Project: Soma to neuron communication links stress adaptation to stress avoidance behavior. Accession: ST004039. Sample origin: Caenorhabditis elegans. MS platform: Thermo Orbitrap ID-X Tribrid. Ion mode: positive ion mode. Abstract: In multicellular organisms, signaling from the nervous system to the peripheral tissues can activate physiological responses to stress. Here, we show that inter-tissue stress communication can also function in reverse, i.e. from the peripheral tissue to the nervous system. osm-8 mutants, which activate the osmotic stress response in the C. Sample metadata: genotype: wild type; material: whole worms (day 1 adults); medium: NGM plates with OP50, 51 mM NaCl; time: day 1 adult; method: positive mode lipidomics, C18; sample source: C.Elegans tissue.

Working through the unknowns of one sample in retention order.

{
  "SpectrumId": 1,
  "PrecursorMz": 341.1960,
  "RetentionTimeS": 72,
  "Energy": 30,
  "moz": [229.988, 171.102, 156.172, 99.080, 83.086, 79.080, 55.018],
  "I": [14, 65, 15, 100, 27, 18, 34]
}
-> Best ion formula, uncertain: C18H29O6+. (p = 0.81).
Fragment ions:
  55.018: C3H3O+
  83.086: C6H11+
  99.080: C6H11O+
  171.102: C9H15O3+ (loss of C9H14O3)

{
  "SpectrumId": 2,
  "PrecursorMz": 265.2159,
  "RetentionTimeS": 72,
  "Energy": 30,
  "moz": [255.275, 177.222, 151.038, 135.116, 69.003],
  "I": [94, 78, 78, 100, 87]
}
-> Best ion formula, uncertain: C17H29O2+. Much of the strong signal is not assigned to this ion.

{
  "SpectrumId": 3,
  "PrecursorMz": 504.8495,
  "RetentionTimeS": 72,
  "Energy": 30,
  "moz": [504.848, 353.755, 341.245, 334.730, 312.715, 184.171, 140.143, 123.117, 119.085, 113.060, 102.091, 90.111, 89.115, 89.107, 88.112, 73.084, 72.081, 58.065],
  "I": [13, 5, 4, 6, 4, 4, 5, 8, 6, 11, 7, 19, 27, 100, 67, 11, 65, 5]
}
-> By mass alone: 123.117 C9H15+, 119.085 C9H11+, 113.060 C6H9O2+, 102.091 C5H12NO+, 89.107 C4H13N2+, 88.112 C5H14N+, 72.081 C4H10N+. No formula scored well. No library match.

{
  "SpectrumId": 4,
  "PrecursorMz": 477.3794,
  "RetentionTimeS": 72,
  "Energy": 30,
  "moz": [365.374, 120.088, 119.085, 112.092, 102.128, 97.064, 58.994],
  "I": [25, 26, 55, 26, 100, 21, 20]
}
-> By mass alone: 119.085 C9H11+, 102.128 C6H16N+. No formula scored well. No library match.

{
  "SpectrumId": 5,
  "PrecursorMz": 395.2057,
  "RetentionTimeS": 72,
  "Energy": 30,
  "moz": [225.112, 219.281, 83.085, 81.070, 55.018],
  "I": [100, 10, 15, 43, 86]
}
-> Best ion formula, uncertain: C21H31O7+. (p = 0.85).
Fragment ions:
  55.018: C3H3O+
  81.070: C6H9+
  83.085: C6H11+
  225.112: C12H17O4+ (loss of C9H14O3)

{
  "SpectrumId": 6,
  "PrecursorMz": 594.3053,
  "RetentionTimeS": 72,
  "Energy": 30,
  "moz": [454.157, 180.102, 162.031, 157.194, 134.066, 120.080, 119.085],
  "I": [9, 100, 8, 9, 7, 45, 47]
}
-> By mass alone: 157.194 C11H25+, 120.080 C8H10N+, 119.085 C9H11+. Commonly read as 120.080 (phenylalanine immonium), though other structures fit. No formula scored well. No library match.

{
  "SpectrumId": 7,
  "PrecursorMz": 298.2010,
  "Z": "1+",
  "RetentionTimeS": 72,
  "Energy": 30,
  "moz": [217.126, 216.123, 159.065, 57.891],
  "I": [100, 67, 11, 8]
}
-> Ion formula C16H28NO4+; adduct and structure open. Another ion of the same compound would help confirm this. Much of the strong signal is not assigned to this ion.

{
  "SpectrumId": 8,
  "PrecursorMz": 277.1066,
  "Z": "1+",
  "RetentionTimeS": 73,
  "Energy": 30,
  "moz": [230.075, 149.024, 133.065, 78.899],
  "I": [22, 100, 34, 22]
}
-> Best ion formula, uncertain: C15H17O5+. (p = 0.85).
Fragment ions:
  133.065: C9H9O+ (loss of C6H8O4)
  149.024: C8H5O3+ (loss of C7H12O2)

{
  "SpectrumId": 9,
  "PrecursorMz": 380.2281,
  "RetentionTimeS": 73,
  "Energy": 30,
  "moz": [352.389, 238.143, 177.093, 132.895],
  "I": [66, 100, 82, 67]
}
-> Best ion formula, uncertain: C17H34NO8+. Another ion of the same compound would help confirm this. Much of the strong signal is not assigned to this ion.

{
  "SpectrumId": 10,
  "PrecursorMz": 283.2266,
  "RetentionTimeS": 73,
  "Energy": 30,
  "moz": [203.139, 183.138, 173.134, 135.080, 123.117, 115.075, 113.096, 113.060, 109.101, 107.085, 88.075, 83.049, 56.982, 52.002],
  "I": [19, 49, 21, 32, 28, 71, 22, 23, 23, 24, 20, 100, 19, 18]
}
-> Best ion formula, uncertain: C17H31O3+. (p = 0.73) The spectrum may be mixed.
Fragment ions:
  83.049: C5H7O+
  107.085: C8H11+ (loss of C9H20O3)
  109.101: C8H13+ (loss of C9H18O3)
  113.060: C6H9O2+ (loss of C11H22O)
  113.096: C7H13O+ (loss of C10H18O2)
  115.075: C6H11O2+ (loss of C11H20O)
  123.117: C9H15+ (loss of C8H16O3)
  135.080: C9H11O+ (loss of C8H20O2)
  183.138: C11H19O2+ (loss of C6H12O)
Candidates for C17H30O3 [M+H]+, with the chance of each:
  6-Oxabicyclo[3.1.0]hexane-2-undecanoic acid methyl ester, COC(=O)CCCCCCCCCCC1CCC2OC12 (0.17)
  Listenolide, CCCCCCCCCCCC=C1C(=O)OC(C)C1O (0.07)
  none of these (0.76)

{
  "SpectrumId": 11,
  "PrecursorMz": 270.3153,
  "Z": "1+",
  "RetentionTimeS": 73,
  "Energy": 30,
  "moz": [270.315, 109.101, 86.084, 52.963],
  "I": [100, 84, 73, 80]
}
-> Best ion formula, uncertain: C18H40N+.

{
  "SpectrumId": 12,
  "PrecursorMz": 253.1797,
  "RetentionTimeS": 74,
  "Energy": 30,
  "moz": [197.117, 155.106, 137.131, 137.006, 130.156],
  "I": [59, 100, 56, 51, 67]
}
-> Ion formula C15H25O3+; adduct and structure open. Much of the strong signal is not assigned to this ion.

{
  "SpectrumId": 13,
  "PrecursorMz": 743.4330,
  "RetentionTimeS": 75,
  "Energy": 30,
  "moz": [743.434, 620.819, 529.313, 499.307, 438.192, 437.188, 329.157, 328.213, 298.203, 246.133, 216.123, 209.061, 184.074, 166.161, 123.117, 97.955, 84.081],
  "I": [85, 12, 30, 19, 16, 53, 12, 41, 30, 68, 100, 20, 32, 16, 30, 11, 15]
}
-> By mass alone: 123.117 C9H15+, 84.081 C5H10N+. Commonly read as 84.081 (lysine or pipecolate immonium), though other structures fit. No formula scored well. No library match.

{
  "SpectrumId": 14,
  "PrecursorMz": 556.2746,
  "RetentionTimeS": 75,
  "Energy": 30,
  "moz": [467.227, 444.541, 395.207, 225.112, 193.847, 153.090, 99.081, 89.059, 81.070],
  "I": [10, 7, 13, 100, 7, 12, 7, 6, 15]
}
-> C27H42NO11+; most likely C27H38O11 as [M+NH4]+. No structure assigned. Class: Carboxylic acids and derivatives. (p = 0.85).
Fragment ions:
  81.070: C6H9+
  89.059: C4H9O2+
  99.081: C6H11O+
  153.090: C9H13O2+
  225.112: C12H17O4+
  395.207: C24H29NO4+•
  467.227: C24H35O9+ (loss of C3H7NO2)
Candidates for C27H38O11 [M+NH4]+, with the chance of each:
  C=CC(=O)OCC(CC)(COCCC(=O)OCC(CC)(COC(=O)C=C)COC(=O)C=C)COC(=O)C=C (0.46)
  C=CC(=O)OCCC(=O)OCC(CC)(COCC(CC)(COC(=O)C=C)COC(=O)C=C)COC(=O)C=C (in silico) (0.04)
  none of these (0.50)

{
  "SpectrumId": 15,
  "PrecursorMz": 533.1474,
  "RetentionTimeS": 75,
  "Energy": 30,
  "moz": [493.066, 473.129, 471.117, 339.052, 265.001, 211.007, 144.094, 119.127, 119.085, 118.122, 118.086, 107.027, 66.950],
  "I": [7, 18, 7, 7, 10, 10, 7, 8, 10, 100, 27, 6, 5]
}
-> By mass alone: 119.085 C9H11+, 118.122 C6H16NO+, 118.086 C5H12NO2+. No formula scored well. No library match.

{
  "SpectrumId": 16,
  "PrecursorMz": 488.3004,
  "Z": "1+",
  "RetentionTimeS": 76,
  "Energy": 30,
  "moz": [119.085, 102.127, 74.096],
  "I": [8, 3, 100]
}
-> Best ion formula, uncertain: C28H42NO6+. A better scan would help confirm this. (p = 0.79).
Fragment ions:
  74.096: C4H12N+
  119.085: C9H11+

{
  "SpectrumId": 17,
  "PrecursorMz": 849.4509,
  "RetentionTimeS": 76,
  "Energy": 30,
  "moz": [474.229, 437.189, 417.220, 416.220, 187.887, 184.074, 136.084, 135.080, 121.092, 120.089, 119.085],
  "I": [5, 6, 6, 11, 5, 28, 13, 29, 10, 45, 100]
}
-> By mass alone: 135.080 C9H11O+, 119.085 C9H11+. No formula scored well. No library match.

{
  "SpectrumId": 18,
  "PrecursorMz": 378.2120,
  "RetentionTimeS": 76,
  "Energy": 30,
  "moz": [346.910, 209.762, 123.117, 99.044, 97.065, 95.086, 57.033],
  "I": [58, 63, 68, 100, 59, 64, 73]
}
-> C17H32NO8+; most likely C17H28O8 as [M+NH4]+. No structure assigned. A better scan would help confirm this. (p = 0.86).
Fragment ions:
  57.033: C3H5O+
  95.086: C7H11+
  97.065: C6H9O+
  99.044: C5H7O2+
  123.117: C9H15+
Candidates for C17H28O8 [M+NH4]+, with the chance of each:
  C(OCC(COCC1CO1)(COCC1CO1)COCC1CO1)C1CO1 (0.34)
  CCC(=O)OCC(COC(=O)CC)(COC(=O)CC)COC(=O)CC (0.05)
  none of these (0.61)

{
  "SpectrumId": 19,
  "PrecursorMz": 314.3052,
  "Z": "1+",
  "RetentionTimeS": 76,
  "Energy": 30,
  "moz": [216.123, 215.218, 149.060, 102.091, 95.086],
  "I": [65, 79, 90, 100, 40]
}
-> Best ion formula, uncertain: C19H40NO2+.

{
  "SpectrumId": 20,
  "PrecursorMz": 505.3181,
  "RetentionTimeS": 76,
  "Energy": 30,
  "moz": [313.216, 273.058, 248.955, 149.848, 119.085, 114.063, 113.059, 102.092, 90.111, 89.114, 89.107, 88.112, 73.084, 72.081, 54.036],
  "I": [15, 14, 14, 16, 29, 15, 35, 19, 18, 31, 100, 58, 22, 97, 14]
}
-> By mass alone: 119.085 C9H11+, 113.059 C6H9O2+, 89.107 C4H13N2+, 88.112 C5H14N+, 72.081 C4H10N+. No formula scored well. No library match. The spectrum may be mixed.

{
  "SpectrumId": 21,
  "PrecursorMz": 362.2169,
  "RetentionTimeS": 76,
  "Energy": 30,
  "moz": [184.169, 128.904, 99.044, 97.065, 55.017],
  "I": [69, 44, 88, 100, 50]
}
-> Best ion formula, uncertain: C17H32NO7+. (p = 0.53).
Fragment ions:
  97.065: C6H9O+
  99.044: C5H7O2+
  184.169: C11H22NO+ (loss of C6H10O6)

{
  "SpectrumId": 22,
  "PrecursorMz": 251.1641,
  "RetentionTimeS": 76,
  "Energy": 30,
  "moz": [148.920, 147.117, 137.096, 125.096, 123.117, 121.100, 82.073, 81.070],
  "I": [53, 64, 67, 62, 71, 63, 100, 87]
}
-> Best ion formula, uncertain: C15H23O3+. (p = 0.76) The spectrum may be mixed.
Fragment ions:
  81.070: C6H9+ (loss of C9H14O3)
  123.117: C9H15+ (loss of C6H8O3)
  125.096: C8H13O+ (loss of C7H10O2)
  137.096: C9H13O+ (loss of C6H10O2)
  147.117: C11H15+ (loss of C4H8O3)
Candidates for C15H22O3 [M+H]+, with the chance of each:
  C=C(C)C(=O)OC1(C2CC3CCC2O3)CCCC1 (0.20)
  CC1=CC(=O)C(C)(CC(C)=CC(=O)O)CC(C)C1 (0.04)
  (4-hydroxy-1-adamantyl)methyl 2-methylprop-2-enoate, C=C(C)C(=O)OCC12CC3CC(C1)C(O)C(C3)C2 (0.03)
  none of these (0.73)

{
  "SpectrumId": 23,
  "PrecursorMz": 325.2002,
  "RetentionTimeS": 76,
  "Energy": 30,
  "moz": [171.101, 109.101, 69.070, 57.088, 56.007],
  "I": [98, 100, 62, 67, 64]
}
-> C18H29O5+; most likely C18H28O5 as [M+H]+. No structure assigned. A better scan would help confirm this. (p = 0.73) The spectrum may be mixed.
Fragment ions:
  69.070: C5H9+
  109.101: C8H13+
  171.101: C9H15O3+ (loss of C9H14O2)
Candidates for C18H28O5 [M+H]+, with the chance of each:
  Hymeglusin, CC(=CC(=O)O)C=C(C)CC(C)CCCCC1OC(=O)C1CO (0.21)
  CC(C)=CCCC(C)=CCCC(C)=CCOC(C(=O)O)C(=O)O (0.05)
  CC1CCC(O)(C(C)C)C2C=C(COC(=O)CC(=O)O)CCC12 (0.03)
  none of these (0.71)

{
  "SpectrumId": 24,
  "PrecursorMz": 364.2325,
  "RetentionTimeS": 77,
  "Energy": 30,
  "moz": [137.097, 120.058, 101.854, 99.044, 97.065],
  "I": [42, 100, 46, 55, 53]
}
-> Best ion formula, uncertain: C17H34NO7+. Another ion of the same compound would help confirm this. (p = 0.82).
Fragment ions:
  97.065: C6H9O+
  99.044: C5H7O2+
  120.058: C8H8O+•
  137.097: C9H13O+

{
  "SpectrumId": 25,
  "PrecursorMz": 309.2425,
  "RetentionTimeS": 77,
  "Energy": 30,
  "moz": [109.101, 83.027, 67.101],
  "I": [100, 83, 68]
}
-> Ion formula C19H33O3+; adduct and structure open. A better scan would help confirm this.
